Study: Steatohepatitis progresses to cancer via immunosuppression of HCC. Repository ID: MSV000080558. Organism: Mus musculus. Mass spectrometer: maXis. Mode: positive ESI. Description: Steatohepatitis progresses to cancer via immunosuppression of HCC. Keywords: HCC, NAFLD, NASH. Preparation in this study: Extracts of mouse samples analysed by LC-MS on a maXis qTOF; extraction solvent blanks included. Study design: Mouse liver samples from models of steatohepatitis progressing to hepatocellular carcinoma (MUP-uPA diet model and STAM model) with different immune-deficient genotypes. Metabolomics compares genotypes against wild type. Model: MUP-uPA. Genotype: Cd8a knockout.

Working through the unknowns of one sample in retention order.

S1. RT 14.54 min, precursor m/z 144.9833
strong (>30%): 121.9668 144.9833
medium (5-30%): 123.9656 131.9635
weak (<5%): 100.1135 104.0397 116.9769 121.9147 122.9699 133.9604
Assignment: Reads as inorganic or metal-containing ion. Confidence 0.80.

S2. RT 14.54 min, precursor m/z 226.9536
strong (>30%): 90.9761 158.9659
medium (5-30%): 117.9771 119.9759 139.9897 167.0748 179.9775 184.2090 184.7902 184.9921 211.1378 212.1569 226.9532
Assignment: Likely salt cluster ion: C3H3O6Na4+. This scan alone may not settle the call. Confidence 0.95.

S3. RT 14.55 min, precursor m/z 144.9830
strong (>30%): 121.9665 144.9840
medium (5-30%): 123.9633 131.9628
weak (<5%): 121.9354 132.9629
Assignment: Reads as inorganic or metal-containing ion. Confidence 0.80.

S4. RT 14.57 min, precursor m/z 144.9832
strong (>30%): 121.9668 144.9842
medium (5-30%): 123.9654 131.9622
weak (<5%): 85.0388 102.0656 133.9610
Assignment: Reads as inorganic or metal-containing ion. Confidence 0.80.

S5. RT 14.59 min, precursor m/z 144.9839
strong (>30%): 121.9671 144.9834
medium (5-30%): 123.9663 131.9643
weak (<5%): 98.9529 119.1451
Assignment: Best ion formula, uncertain: C5H2N2NaS+. This scan alone may not settle the call. Some main peaks are unassigned, so the spectrum may be mixed.

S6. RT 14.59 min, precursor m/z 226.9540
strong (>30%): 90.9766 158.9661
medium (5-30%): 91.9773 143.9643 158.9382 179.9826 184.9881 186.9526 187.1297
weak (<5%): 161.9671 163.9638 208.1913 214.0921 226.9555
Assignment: Likely salt cluster ion: C3HO4F3Na3+. Confidence 0.97.

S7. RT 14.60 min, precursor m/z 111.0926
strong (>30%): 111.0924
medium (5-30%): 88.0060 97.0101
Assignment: Best ion formula, uncertain: C6H11N2+. This scan alone may not settle the call.

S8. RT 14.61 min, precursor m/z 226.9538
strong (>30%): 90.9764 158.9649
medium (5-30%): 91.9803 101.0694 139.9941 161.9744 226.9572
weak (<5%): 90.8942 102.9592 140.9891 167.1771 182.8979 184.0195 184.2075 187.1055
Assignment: Likely salt cluster ion: C3HO4F3Na3+. This scan alone may not settle the call. Confidence 0.95.

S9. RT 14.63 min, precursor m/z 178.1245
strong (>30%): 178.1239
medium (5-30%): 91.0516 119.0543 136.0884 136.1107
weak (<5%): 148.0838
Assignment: Ion formula C11H16NO+; adduct and structure open. This scan alone may not settle the call.

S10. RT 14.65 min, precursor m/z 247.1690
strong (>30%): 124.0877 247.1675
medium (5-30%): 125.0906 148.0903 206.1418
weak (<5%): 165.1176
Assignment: Best ion formula, uncertain: C12H19N6+. Confidence 0.74.
Annotated peaks: 124.0877 = C6H10N3+; 206.1418 = C10H16N5+ (loss of C2H3N); 247.1675 = C12H19N6+ precursor

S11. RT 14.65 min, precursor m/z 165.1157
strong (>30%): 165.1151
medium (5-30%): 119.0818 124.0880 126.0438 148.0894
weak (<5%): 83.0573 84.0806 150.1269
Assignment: Precursor loses NH3 to 148.0894. No confident formula. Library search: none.

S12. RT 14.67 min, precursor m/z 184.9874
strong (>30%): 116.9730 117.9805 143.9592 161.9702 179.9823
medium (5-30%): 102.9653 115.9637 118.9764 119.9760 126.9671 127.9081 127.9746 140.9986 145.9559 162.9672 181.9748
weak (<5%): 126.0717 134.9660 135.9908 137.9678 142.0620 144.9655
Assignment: Reads as inorganic or metal-containing ion. Confidence 0.80.

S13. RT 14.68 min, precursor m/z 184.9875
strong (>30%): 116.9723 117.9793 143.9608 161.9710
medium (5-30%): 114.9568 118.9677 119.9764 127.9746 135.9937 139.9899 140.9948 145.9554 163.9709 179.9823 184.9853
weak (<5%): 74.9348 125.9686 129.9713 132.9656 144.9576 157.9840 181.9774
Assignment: Reads as inorganic or metal-containing ion. Confidence 0.80.

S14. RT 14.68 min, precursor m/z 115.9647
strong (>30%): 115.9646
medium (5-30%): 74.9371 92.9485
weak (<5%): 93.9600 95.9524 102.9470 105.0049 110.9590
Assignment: Reads as inorganic or metal-containing ion. Confidence 0.80.

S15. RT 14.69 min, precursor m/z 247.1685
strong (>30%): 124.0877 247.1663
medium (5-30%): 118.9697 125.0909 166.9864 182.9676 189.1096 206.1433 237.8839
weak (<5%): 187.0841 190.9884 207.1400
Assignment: Ion formula C12H19N6+; adduct and structure open. This scan alone may not settle the call. Confidence 0.96.
Annotated peaks: 124.0877 = C6H10N3+; 247.1663 = C12H19N6+ precursor

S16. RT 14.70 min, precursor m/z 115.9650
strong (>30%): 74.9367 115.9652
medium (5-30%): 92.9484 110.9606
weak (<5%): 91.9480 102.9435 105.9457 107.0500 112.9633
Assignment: Reads as inorganic or metal-containing ion. Confidence 0.80.

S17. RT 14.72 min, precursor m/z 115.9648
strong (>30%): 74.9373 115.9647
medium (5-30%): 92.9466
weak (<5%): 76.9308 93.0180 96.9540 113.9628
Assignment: Reads as inorganic or metal-containing ion. Confidence 0.80.

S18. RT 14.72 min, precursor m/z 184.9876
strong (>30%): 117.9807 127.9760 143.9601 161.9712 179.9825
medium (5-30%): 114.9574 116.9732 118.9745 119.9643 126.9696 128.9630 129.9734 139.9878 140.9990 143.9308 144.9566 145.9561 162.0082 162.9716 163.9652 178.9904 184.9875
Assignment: Reads as inorganic or metal-containing ion. Confidence 0.80.

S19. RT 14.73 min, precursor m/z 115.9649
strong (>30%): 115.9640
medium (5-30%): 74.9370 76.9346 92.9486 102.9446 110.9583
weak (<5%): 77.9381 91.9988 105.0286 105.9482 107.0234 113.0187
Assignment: Reads as inorganic or metal-containing ion. Confidence 0.80.

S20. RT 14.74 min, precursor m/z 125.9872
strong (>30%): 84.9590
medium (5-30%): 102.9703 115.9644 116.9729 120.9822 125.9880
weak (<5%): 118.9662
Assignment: Reads as inorganic or metal-containing ion. Confidence 0.80.

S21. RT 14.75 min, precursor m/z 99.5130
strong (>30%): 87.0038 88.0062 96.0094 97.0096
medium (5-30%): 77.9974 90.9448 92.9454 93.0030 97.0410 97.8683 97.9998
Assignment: No confident formula. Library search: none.

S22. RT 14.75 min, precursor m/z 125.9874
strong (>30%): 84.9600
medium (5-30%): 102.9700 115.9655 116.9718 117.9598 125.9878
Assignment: Reads as inorganic or metal-containing ion. Confidence 0.80.
